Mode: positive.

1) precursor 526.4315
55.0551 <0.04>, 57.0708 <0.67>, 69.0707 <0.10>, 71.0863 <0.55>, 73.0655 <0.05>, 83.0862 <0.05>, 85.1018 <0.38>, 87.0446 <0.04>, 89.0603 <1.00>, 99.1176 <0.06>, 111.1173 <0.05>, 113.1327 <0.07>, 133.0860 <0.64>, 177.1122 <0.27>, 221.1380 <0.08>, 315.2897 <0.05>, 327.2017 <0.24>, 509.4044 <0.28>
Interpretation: [M+NH4]+ of C27H56O8; a weak lead is CCCCCCCCCCCCCOCCOCCOCCOCCOCCOCCOCCO or something close to it. (p = 0.67). Energy setting: 27.5.
Chance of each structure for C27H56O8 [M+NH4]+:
  67% CCCCCCCCCCCCCOCCOCCOCCOCCOCCOCCOCCO
  4% CC(C)CCCCCCCCCCOCCOCCOCCOCCOCCOCCOCCO
  29% other
Peak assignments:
  55.0551 = C4H7+
  57.0708 = C4H9+
  69.0707 = C5H9+
  71.0863 = C5H11+
  73.0655 = C4H9O+
  83.0862 = C6H11+
  85.1018 = C6H13+
  87.0446 = C4H7O2+
  99.1176 = C7H15+
  111.1173 = C8H15+
  113.1327 = C8H17+
  327.2017 = C14H31O8+
  509.4044 = C27H57O8+

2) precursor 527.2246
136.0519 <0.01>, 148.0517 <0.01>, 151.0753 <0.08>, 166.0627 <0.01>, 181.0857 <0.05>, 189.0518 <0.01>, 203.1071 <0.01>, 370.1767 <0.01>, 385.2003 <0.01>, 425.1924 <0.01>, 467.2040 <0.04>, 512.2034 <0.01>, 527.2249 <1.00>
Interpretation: Tentatively COc1ccc(CC(COC(C)=O)C(COC(C)=O)Cc2cc(OC)c(OC)c(OC)c2)cc1OC (C27H36O9, [M+Na]+). Likely class: Dibenzylbutane lignans. (p = 0.57). Energy setting: 27.5.
Chance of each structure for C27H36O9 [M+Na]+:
  57% COc1ccc(CC(COC(C)=O)C(COC(C)=O)Cc2cc(OC)c(OC)c(OC)c2)cc1OC
  43% other
Peak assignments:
  151.0753 = C9H11O2+
  166.0627 = C9H10O3+•
  181.0857 = C10H13O3+
  189.0518 = C9H10NaO3+
  203.1071 = C13H15O2+
  385.2003 = C23H29O5+
  467.2040 = C25H32NaO7+
  527.2249 = precursor

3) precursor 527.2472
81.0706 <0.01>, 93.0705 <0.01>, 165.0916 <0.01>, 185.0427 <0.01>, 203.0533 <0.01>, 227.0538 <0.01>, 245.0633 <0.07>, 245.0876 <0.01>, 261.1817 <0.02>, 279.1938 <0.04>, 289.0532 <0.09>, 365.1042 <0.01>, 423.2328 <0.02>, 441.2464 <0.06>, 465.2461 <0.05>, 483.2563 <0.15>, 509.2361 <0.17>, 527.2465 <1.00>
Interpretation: C24H40NaO11+; most likely C24H40O11 as [M+Na]+. No structure assigned. (p = 0.73). Energy setting: 27.5.
Peak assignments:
  81.0706 = C6H9+
  93.0705 = C7H9+
  165.0916 = C10H13O2+
  185.0427 = C6H10NaO5+
  203.0533 = C6H12NaO6+
  245.0633 = C8H14NaO7+
  279.1938 = C15H28NaO3+
  289.0532 = C9H14NaO9+
  441.2464 = C21H38NaO8+
  465.2461 = C23H38NaO8+
  483.2563 = C23H40NaO9+
  509.2361 = C24H38NaO10+
  527.2465 = precursor

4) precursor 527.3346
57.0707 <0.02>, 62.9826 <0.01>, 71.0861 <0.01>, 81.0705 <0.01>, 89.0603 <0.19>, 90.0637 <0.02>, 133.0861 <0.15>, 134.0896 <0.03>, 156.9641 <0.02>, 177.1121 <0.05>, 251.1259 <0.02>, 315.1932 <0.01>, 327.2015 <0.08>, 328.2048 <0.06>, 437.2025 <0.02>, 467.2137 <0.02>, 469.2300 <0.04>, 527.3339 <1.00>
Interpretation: Small ions: 133.0861 C6H13O3+, 89.0603 C4H9O2+, 81.0705 C6H9+, 71.0861 C5H11+. Often a marker: 133.0861 (polyethylene glycol unit), 89.0603 (polyethylene glycol unit); isomers are possible. No formula scored well. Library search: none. Energy setting: 27.5.

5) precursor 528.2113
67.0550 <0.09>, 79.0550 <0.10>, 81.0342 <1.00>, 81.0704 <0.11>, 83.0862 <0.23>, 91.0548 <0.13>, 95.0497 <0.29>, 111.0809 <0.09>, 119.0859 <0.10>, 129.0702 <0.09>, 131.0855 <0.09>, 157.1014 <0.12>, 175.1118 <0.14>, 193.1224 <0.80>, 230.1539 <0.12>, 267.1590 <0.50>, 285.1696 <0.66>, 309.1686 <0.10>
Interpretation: Small ions: 157.1014 C12H13+, 131.0855 C10H11+, 129.0702 C10H9+, 119.0859 C9H11+, 111.0809 C7H11O+, 95.0497 C6H7O+, 91.0548 C7H7+, 81.0704 C6H9+. No formula scored well. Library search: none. Energy setting: 27.5.

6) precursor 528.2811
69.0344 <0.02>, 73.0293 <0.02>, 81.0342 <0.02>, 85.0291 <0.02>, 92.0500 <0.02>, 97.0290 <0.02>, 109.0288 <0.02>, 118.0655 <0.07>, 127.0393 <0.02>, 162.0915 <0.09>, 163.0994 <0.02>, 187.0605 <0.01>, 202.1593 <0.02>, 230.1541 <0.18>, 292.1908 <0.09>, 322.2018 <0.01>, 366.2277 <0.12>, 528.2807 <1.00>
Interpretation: Tentative composition C26H42NO10+. (p = 0.77). Energy setting: 27.5.
Peak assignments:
  69.0344 = C4H5O+
  73.0293 = C3H5O2+
  81.0342 = C5H5O+
  85.0291 = C4H5O2+
  92.0500 = C6H6N+
  97.0290 = C5H5O2+
  109.0288 = C6H5O2+
  118.0655 = C8H8N+
  127.0393 = C6H7O3+
  162.0915 = C10H12NO+
  163.0994 = C10H13NO+•
  187.0605 = C8H11O5+
  202.1593 = C14H20N+
  230.1541 = C15H20NO+
  292.1908 = C17H26NO3+
  322.2018 = C18H28NO4+
  366.2277 = C20H32NO5+
  528.2807 = precursor

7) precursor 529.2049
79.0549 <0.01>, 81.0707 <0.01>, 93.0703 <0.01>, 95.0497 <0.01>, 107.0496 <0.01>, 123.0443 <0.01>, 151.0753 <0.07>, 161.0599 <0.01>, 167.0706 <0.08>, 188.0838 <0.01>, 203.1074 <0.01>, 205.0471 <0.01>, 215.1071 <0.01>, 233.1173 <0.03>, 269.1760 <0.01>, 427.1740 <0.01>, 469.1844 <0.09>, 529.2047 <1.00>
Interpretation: C26H34NaO10+; most likely C26H34O10 as [M+Na]+. No structure assigned. (p = 0.73). Energy setting: 27.5.
Peak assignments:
  79.0549 = C6H7+
  81.0707 = C6H9+
  93.0703 = C7H9+
  95.0497 = C6H7O+
  107.0496 = C7H7O+
  123.0443 = C7H7O2+
  151.0753 = C9H11O2+
  161.0599 = C10H9O2+
  167.0706 = C9H11O3+
  188.0838 = C12H12O2+•
  203.1074 = C13H15O2+
  205.0471 = C9H10NaO4+
  215.1071 = C14H15O2+
  233.1173 = C14H17O3+
  269.1760 = C15H25O4+
  427.1740 = C22H28NaO7+
  469.1844 = C24H30NaO8+
  529.2047 = precursor

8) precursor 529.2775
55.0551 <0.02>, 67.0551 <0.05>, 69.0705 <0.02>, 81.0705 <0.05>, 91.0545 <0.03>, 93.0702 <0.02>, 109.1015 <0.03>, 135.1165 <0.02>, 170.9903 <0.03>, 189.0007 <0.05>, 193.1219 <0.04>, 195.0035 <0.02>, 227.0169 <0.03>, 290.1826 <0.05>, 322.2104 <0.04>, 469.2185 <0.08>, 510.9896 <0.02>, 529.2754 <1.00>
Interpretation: C28H42NaO8+; most likely C28H42O8 as [M+Na]+. No structure assigned. (p = 0.70). Energy setting: 27.5.
Peak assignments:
  55.0551 = C4H7+
  67.0551 = C5H7+
  69.0705 = C5H9+
  81.0705 = C6H9+
  91.0545 = C7H7+
  93.0702 = C7H9+
  109.1015 = C8H13+
  135.1165 = C10H15+
  170.9903 = C4H4NaO6+
  189.0007 = C4H6NaO7+
  193.1219 = C12H17O2+
  227.0169 = C7H8NaO7+
  529.2754 = precursor

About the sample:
Species named by the depositors: Rostellularia procumbens
Mass spectrometer: Q Exactive
Project: Reference metabolome of Rostellularia procumbens, several tissues, redundant spectra removed
